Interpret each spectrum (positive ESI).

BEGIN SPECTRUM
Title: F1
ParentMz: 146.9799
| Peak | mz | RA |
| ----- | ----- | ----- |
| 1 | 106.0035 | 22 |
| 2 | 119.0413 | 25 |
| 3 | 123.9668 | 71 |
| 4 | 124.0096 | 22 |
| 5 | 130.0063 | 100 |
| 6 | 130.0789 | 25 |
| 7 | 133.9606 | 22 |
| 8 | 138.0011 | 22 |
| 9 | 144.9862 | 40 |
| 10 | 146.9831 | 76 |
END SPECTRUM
Likely inorganic or metal-containing ion. This scan alone may not settle the call. Confidence 0.54. It comes off at 185 s.

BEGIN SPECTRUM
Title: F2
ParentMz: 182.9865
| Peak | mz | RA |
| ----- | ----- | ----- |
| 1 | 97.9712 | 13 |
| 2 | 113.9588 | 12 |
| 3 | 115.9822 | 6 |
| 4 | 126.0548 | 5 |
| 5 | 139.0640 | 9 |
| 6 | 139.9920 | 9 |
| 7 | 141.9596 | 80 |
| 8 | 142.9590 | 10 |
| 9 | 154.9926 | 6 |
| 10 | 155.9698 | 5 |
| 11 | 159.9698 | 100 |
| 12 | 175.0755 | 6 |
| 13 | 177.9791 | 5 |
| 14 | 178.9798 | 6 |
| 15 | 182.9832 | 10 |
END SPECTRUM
Likely inorganic or metal-containing ion. Confidence 0.80. It comes off at 192 s.

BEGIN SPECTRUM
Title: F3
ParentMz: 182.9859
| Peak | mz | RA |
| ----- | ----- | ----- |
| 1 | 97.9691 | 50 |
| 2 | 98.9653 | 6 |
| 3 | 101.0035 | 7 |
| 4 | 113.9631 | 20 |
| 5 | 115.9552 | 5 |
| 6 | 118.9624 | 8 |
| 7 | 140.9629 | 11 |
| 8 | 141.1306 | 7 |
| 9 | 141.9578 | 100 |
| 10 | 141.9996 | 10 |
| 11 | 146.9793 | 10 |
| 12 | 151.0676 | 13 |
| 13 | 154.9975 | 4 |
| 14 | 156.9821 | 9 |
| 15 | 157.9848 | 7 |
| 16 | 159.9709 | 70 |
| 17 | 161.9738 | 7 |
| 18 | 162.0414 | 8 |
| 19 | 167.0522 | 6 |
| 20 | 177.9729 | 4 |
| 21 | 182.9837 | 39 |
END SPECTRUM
Likely inorganic or metal-containing ion. Confidence 0.80. It comes off at 194 s.

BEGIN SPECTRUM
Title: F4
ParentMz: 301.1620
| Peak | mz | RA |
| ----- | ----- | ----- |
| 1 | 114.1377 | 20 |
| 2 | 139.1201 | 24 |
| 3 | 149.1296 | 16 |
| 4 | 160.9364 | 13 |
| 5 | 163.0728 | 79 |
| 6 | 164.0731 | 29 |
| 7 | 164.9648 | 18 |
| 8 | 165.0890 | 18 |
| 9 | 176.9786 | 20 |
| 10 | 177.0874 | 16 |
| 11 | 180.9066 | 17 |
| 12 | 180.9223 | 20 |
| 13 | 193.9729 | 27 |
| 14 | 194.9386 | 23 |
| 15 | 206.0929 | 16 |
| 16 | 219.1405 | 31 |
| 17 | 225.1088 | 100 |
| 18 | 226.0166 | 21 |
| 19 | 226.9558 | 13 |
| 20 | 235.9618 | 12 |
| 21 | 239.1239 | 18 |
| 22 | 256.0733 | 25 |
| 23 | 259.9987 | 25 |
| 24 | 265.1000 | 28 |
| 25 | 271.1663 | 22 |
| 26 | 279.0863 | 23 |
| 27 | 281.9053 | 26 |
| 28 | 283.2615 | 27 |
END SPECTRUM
Ion formula probably C11H21N6O4+. This scan alone may not settle the call. Much of the strong signal is not assigned to this ion. It comes off at 182 s.

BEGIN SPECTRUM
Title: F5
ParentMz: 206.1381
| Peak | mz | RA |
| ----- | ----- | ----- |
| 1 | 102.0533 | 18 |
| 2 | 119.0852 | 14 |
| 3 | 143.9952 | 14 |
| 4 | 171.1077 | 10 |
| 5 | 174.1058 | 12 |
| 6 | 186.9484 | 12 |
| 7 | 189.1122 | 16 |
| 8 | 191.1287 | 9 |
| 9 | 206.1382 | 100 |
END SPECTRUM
Ion formula probably C9H20NO4+. It comes off at 188 s.

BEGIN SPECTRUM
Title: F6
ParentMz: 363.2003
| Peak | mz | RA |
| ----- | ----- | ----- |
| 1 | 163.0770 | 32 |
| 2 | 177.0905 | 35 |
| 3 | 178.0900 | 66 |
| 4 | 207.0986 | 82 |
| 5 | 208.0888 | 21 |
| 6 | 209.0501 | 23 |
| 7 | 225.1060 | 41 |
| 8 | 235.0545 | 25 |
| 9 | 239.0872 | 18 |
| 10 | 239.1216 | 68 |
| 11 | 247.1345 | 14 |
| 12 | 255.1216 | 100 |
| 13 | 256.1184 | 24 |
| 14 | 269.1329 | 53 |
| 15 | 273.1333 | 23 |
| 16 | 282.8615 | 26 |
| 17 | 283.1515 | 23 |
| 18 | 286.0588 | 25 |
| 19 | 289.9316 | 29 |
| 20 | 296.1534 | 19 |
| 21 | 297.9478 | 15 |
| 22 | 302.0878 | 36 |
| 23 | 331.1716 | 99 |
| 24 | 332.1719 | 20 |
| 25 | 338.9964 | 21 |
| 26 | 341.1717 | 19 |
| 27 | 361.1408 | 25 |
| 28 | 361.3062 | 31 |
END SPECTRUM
Ion C13H27N6O6+, likely [M+H]+ of C13H26N6O6; structure open. Confidence 0.74. It comes off at 182 s.
Candidates for C13H26N6O6 [M+H]+, with the chance of each: COCN(COC)c1nc(N(CO)CO)nc(N(COC)COC)n1 (0.38); COCN(CO)c1nc(N(COC)COC)nc(N(CO)C(C)O)n1 (0.14); COC(C)(C)N(c1nc(N(CO)CO)nc(N(CO)CO)n1)C(C)O (0.09); none of these (0.39)
Peaks: 331.1716 = C12H23N6O5+ loss of CH4O; 283.1515 = C11H19N6O3+ loss of C2H8O3; 273.1333 = C11H19N3O5+•; 255.1216 = C11H17N3O4+•; 235.0545 = C5H9N5O6+•; 209.0501 = C4H9N4O6+; 207.0986 = C7H15N2O5+

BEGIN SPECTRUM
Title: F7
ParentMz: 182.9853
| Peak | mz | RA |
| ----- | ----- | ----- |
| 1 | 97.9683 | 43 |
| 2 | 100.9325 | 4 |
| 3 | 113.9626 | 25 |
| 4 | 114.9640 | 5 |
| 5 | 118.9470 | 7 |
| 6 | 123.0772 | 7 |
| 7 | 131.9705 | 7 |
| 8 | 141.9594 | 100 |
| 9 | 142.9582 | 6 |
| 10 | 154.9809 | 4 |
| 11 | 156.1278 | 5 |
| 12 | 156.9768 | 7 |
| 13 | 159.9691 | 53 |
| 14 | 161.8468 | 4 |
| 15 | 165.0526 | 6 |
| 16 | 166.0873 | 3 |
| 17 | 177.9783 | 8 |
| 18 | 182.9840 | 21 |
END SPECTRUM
Likely inorganic or metal-containing ion. Confidence 0.80. It comes off at 193 s.

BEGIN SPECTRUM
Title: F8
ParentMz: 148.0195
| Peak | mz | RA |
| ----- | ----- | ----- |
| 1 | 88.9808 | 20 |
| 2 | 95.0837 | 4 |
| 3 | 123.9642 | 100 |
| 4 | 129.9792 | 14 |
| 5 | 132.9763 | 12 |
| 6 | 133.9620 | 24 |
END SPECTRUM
Likely inorganic or metal-containing ion. Confidence 0.80. It comes off at 195 s.

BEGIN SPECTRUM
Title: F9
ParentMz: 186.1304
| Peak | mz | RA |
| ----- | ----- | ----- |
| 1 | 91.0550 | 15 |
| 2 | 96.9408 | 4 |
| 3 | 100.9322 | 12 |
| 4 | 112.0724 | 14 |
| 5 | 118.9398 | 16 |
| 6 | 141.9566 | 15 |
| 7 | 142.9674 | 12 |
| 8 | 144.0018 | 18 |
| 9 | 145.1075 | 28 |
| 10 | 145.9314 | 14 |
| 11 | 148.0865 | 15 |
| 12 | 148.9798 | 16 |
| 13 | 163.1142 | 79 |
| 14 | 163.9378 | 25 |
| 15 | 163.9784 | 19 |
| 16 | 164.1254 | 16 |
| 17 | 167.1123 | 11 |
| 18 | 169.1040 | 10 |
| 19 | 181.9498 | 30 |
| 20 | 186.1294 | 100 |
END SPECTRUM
Neutral losses: NH3 to 169.1040. By mass alone: 91.0550 C7H7+. Commonly read as 91.0550 (benzyl or tropylium), though other structures fit. It comes off at 189 s.

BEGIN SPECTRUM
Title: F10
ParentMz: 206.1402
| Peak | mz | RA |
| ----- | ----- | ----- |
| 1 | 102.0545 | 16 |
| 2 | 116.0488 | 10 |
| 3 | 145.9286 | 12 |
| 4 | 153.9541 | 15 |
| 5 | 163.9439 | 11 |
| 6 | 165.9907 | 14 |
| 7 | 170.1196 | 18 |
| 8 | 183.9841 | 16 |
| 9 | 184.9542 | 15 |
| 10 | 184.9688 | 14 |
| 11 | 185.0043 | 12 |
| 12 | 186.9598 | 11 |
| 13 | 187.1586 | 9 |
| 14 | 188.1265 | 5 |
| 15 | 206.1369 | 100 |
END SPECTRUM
Composition C9H20NO4+; not identified further. This scan alone may not settle the call. It comes off at 182 s.

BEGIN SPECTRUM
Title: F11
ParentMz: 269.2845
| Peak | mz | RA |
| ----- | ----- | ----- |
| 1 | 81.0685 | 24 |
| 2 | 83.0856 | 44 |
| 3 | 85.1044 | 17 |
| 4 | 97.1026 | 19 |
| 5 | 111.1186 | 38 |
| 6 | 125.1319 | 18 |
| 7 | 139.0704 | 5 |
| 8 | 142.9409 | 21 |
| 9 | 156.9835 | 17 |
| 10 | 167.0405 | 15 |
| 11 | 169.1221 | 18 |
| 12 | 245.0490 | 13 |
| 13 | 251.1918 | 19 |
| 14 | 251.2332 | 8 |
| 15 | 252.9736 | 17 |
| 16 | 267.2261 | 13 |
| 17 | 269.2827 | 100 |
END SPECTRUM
A weak lead: FOH 18:1, C18H36O, [M+H]+. It comes off at 186 s.

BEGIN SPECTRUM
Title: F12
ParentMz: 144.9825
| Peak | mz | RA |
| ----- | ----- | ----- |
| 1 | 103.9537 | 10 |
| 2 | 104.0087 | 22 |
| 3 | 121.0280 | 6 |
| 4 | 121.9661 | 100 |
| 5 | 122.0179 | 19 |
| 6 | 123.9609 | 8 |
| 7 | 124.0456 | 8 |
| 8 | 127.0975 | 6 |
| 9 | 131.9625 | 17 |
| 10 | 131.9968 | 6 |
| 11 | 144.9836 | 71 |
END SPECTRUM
Probably not a sample metabolite as such: iron adduct ion, FeC3H7NO2+. This scan alone may not settle the call. Confidence 0.94. It comes off at 183 s.

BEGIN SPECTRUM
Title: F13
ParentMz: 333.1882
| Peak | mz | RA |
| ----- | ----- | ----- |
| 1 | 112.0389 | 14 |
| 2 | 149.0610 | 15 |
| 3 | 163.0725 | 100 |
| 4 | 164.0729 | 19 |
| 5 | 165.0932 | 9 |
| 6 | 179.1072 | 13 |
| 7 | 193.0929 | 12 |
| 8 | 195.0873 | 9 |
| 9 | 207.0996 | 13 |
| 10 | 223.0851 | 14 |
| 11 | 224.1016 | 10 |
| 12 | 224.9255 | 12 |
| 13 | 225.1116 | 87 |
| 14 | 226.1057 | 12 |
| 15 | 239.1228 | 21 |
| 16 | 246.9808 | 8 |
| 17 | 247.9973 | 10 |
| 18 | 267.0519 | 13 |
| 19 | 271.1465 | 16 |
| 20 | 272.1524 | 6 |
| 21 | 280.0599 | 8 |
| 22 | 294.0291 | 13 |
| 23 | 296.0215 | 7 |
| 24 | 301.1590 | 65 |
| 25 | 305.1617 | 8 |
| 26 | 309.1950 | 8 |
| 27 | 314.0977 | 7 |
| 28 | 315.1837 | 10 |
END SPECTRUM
[M+H]+ of C12H24N6O5; a weak lead is COCN(COC)c1nc(NCO)nc(N(COC)COC)n1 or something close to it. This scan alone may not settle the call. Confidence 0.51. It comes off at 195 s.
Candidates for C12H24N6O5 [M+H]+, with the chance of each: COCN(COC)c1nc(NCO)nc(N(COC)COC)n1 (0.19); COCNc1nc(N(CO)COC)nc(N(COC)COC)n1 (0.12); COCN(C)c1nc(N(CO)COC)nc(N(CO)COC)n1 (0.04); none of these (0.65)
Peaks: 225.1116 = C10H15N3O3+•; 224.1016 = C10H14N3O3+; 207.0996 = C10H13N3O2+•; 193.0929 = C5H13N4O4+; 163.0725 = C6H7N6+; 112.0389 = C5H6NO2+

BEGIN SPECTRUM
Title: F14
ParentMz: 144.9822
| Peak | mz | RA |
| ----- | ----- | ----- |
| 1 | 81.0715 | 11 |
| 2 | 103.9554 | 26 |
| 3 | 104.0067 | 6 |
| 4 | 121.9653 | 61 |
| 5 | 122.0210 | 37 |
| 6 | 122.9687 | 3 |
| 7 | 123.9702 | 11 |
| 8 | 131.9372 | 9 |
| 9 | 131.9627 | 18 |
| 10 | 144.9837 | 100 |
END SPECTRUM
Probably not a sample metabolite as such: iron adduct ion, FeC3H7NO2+. Confidence 0.96. It comes off at 182 s.

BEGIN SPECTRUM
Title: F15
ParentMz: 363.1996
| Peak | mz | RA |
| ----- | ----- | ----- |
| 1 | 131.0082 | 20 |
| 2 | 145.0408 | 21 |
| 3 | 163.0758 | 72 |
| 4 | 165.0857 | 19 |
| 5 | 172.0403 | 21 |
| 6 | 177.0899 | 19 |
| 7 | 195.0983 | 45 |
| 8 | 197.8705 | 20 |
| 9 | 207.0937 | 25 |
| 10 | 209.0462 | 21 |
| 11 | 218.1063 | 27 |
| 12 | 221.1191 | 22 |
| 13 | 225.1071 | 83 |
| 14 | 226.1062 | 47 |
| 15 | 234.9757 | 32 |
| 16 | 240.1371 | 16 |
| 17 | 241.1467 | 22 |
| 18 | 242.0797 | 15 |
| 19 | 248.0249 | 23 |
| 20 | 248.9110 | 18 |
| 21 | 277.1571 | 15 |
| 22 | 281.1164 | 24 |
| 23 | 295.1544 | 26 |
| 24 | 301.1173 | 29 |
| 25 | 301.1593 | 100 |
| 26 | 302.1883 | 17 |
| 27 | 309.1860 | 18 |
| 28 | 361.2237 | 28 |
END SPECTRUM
Ion formula probably C13H27N6O6+. This scan alone may not settle the call. It comes off at 192 s.

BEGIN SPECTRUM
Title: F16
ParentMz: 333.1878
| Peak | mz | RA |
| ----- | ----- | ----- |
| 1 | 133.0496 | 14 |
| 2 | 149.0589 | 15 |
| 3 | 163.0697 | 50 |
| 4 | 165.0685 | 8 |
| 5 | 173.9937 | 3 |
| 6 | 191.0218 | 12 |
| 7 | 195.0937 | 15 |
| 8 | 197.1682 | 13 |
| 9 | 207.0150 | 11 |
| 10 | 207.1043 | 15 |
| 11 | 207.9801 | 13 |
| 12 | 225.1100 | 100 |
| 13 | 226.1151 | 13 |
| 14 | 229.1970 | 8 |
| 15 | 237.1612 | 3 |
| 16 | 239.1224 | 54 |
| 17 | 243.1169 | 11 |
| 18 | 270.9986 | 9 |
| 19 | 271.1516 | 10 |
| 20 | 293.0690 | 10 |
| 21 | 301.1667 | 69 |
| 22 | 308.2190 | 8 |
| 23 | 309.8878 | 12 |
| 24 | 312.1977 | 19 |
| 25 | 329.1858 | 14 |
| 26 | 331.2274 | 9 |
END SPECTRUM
[M+H]+ of C12H24N6O5; a weak lead is COCN(COC)c1nc(NCO)nc(N(COC)COC)n1 or something close to it. This scan alone may not settle the call. Confidence 0.51. It comes off at 191 s.
Candidates for C12H24N6O5 [M+H]+, with the chance of each: COCN(COC)c1nc(NCO)nc(N(COC)COC)n1 (0.19); COCNc1nc(N(CO)COC)nc(N(COC)COC)n1 (0.12); COCN(C)c1nc(N(CO)COC)nc(N(CO)COC)n1 (0.04); none of these (0.65)
Peaks: 271.1516 = C10H19N6O3+ loss of C2H6O2; 225.1100 = C10H15N3O3+•; 133.0496 = C5H9O4+

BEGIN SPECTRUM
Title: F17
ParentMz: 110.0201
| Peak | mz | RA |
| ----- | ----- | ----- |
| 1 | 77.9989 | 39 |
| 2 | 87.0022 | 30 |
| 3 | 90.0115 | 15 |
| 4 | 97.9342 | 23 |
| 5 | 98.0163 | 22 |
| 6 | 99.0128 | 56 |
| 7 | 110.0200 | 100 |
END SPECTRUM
Probably not a sample metabolite as such: magnesium adduct ion, MgC2H7O2Na+. This scan alone may not settle the call. Confidence 0.77. It comes off at 195 s.

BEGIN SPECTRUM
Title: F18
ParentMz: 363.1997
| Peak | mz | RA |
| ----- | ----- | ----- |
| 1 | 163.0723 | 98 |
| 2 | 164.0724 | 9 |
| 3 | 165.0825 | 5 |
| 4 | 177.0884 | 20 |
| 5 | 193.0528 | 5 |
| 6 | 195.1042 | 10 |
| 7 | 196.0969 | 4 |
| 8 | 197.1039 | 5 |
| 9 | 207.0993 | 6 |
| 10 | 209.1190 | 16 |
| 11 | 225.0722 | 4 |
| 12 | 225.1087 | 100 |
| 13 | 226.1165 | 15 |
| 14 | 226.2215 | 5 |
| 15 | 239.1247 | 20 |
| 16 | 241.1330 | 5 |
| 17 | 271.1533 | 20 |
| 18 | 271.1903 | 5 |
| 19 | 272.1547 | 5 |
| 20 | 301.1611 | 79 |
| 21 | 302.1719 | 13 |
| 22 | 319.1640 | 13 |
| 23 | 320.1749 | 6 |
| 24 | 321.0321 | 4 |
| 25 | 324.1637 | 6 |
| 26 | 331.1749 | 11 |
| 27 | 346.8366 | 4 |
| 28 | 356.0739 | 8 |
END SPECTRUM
Ion C13H27N6O6+, likely [M+H]+ of C13H26N6O6; structure open. Confidence 0.77. It comes off at 189 s.
Candidates for C13H26N6O6 [M+H]+, with the chance of each: COCN(CO)c1nc(N(CO)COC)nc(N(COC)COC)n1 (0.51); COCN(COC)c1nc(N(CO)CO)nc(N(COC)COC)n1 (0.08); none of these (0.41)
Peaks: 301.1611 = C11H21N6O4+ loss of C2H6O2; 271.1533 = C12H21N3O4+•; 239.1247 = C8H19N2O6+; 225.1087 = C7H17N2O6+; 197.1039 = C8H13N4O2+; 196.0969 = C10H14NO3+; 177.0884 = C7H9N6+

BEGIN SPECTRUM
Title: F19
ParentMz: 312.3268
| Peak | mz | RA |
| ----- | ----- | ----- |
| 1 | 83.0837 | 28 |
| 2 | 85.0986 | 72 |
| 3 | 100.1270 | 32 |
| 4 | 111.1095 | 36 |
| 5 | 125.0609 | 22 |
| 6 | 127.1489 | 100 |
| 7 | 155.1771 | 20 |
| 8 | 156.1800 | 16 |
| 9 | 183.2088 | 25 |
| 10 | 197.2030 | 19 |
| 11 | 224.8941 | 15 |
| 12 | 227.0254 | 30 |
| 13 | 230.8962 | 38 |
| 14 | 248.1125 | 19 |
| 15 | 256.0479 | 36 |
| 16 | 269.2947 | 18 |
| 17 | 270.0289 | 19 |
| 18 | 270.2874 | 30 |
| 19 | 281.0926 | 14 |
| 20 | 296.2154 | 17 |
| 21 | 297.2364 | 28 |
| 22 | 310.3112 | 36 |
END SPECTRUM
Ion formula probably C20H42NO+. Much of the strong signal is not assigned to this ion. It comes off at 183 s.

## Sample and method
Sample origin: Homo sapiens
Mass spectrometer: maXis
Preparation in this study: Saliva extracted with methanol-water (4:1); reverse-phase C18 LC-MS/MS, positive electrospray ionisation, maXis QTOF; features processed with MZmine2 and GNPS.
Run details: method: C18 reverse phase, ESI positive, maXis; extract: methanol-water (4:1); material: saliva
Dataset: Children Saliva
